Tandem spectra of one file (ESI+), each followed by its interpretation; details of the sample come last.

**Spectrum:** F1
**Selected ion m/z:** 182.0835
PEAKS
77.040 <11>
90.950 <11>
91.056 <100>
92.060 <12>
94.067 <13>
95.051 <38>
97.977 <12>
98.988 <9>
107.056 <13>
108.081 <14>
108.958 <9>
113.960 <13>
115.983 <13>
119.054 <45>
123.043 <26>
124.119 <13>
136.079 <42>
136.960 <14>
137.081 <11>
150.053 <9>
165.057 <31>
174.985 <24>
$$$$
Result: Precursor loses NH3 to 165.057, CH2O2 to 136.079. Elutes at 0.6 min.

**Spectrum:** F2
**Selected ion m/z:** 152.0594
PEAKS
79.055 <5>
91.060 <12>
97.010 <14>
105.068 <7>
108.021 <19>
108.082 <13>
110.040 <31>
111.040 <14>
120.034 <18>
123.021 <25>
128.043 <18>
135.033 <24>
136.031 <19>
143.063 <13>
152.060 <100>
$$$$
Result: Precursor loses NH3 to 135.033, CH4O to 120.034. By mass alone: 79.055 C6H7+. Elutes at 0.7 min.

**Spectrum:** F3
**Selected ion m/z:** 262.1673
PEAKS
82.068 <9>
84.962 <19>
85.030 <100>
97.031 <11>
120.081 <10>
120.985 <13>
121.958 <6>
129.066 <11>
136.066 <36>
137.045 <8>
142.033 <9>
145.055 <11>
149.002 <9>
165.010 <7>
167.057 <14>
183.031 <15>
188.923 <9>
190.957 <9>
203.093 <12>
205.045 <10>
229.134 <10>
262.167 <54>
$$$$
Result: Ion formula probably C12H24NO5+. A better scan would help confirm this. Some main peaks are unassigned, so the spectrum may be mixed. Elutes at 0.7 min.

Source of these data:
Species: Mus musculus
MS platform: maXis
Material: heart tissue
Health: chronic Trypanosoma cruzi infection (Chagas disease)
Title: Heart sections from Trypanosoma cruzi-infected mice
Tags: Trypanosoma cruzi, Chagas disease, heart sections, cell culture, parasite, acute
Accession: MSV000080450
